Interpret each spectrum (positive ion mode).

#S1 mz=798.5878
81.0702 | 4 = C6H9+; 91.8908 | 5; 91.8931 | 4; 145.1014 | 13 = C11H13+; 156.0281 | 4; 292.8835 | 4; 309.2579 | 45 = C23H33+; 310.2614 | 11; 319.2415 | 5 = C24H31+; 335.8330 | 4; 337.2533 | 13 = C24H33O+; 355.2633 | 48 = C24H35O2+; 356.2665 | 12; 373.2736 | 64 = C24H37O3+; 374.2774 | 15; 391.2842 | 100 = C24H39O4+; 392.2878 | 30; 409.1759 | 7; 409.3802 | 4; 572.3373 | 4; 587.8799 | 4; 724.9661 | 4
Annotation: Tentatively 12-Ketolithocholic acid, CC(CCC(=O)O)C1CCC2C3CCC4CC(O)CCC4(C)C3CC(=O)C12C (C24H38O4, [2M+NH4]+). Likely class: Steroids and steroid derivatives. Another ion of the same compound would help confirm this. Retention 4.7 min.

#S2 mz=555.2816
69.0702 | 10 = C5H9+; 80.0836 | 6; 89.0598 | 11; 109.1016 | 10 = C8H13+; 113.0595 | 6 = C6H9O2+; 119.0858 | 8 = C9H11+; 133.0860 | 9; 175.0794 | 6; 180.1017 | 8 = C10H14NO2+; 182.0225 | 6; 218.0455 | 6 = C11H8NO4+; 220.1193 | 22; 266.9946 | 6; 324.2882 | 7; 352.1666 | 7 = C20H22N3O3+; 412.1872 | 100 = C22H26N3O5+; 413.1904 | 36; 496.1238 | 7
Annotation: Tentative composition C29H39N4O7+. The call may need more than this one scan. Retention 4.7 min.

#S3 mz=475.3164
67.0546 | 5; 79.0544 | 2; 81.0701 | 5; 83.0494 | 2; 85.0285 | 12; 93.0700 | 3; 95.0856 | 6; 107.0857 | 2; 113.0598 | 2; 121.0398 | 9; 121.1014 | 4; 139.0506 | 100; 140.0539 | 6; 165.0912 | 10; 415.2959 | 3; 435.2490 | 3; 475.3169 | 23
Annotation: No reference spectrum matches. Tentative formulas, best first: C27H43N2O5+ (score 0.41, explains 91%). Small ions: 139.0506 C6H7N2O2+, 95.0856 C7H11+, 85.0285 C4H5O2+, 67.0546 C5H7+. Retention 4.7 min.

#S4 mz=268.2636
55.0548 | 15 = C4H7+; 57.0704 | 31 = C4H9+; 60.0450 | 18 = C2H6NO+; 61.0402 | 14; 69.0702 | 54 = C5H9+; 71.0860 | 16 = C5H11+; 73.0288 | 10; 73.0399 | 61; 81.0702 | 13 = C6H9+; 83.0858 | 52 = C6H11+; 85.1015 | 15 = C6H13+; 90.9769 | 10; 95.0857 | 17 = C7H11+; 97.1013 | 31 = C7H13+; 107.0858 | 9 = C8H11+; 109.1013 | 27 = C8H13+; 111.1169 | 23 = C8H15+; 123.1170 | 23 = C9H15+; 125.1330 | 10 = C9H17+; 135.1172 | 10 = C10H15+; 226.2529 | 34 = C15H32N+; 268.2636 | 100 = C17H34NO+ (precursor)
Annotation: Composition C17H34NO+; not identified further. This scan alone may not settle the call. Retention 4.8 min.
Possible structures for C17H33NO [M+H]+ (probability): N-[(E)-pentadec-2-enyl]acetamide, CCCCCCCCCCCCC=CCNC(C)=O (11%); other (89%)

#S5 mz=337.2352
59.0265 | 2; 60.0449 | 5; 67.0546 | 3 = C5H7+; 81.0700 | 4 = C6H9+; 91.8916 | 4; 93.0696 | 2 = C7H9+; 95.0856 | 4 = C7H11+; 97.1016 | 2 = C7H13+; 107.0857 | 2 = C8H11+; 109.0650 | 2 = C7H9O+; 123.0850 | 2; 133.1015 | 2 = C10H13+; 135.1171 | 3 = C10H15+; 137.0603 | 3 = C8H9O2+; 145.0258 | 2; 152.8050 | 2; 195.9726 | 2; 278.3400 | 2; 337.2351 | 100 = C18H34NaO4+ (precursor)
Annotation: Composition C18H34NaO4+; not identified further. Another ion of the same compound would help confirm this. Retention 4.8 min.

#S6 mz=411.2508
69.0702 | 22 = C5H9+; 83.0857 | 13 = C6H11+; 85.1013 | 7 = C6H13+; 89.0598 | 26; 97.1013 | 13 = C7H13+; 105.0338 | 11 = C7H5O+; 109.1013 | 16 = C8H13+; 111.1167 | 11 = C8H15+; 119.1601 | 6; 127.1121 | 13 = C8H15O+; 133.0865 | 10; 163.0754 | 16 = C10H11O2+; 180.9897 | 37; 195.1231 | 25; 210.1567 | 6; 211.2222 | 6; 237.0520 | 15; 248.0704 | 10; 254.8907 | 6; 369.0577 | 8; 395.8326 | 7; 411.2508 | 100 = C24H36NaO4+ (precursor)
Annotation: Tentative composition C24H36NaO4+. Retention 4.8 min.

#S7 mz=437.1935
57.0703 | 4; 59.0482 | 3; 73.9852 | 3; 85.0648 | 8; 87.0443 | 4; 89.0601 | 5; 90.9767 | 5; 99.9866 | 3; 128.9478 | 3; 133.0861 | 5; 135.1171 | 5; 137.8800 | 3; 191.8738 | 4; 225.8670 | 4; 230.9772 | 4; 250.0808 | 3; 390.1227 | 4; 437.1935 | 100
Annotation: Tentative composition C24H30NaO6+. Retention 4.8 min.

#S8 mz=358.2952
51.0294 | 5; 67.0545 | 13 = C5H7+; 69.9797 | 6; 71.0859 | 9 = C5H11+; 76.8822 | 6; 79.0544 | 7 = C6H7+; 81.0702 | 12 = C6H9+; 90.9042 | 6; 90.9768 | 10; 95.0856 | 11 = C7H11+; 99.0443 | 8 = C5H7O2+; 99.0806 | 13 = C6H11O+; 105.0337 | 54 = C7H5O+; 109.1013 | 9 = C8H13+; 116.9938 | 8; 120.1380 | 8; 121.0286 | 53 = C7H5O2+; 125.0963 | 18 = C8H13O+; 163.0755 | 100 = C10H11O2+; 179.0706 | 65; 189.1127 | 16 = C9H17O4+; 305.2461 | 9
Annotation: Tentative composition C20H40NO4+. This scan alone may not settle the call. Retention 4.9 min.

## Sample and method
Source: Homo sapiens
Mass spectrometer: Q Exactive
Study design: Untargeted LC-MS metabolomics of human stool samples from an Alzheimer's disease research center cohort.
Material: stool
Dataset: U19 Stanford ADRC Samples
Keywords: metabolomics, stool samples
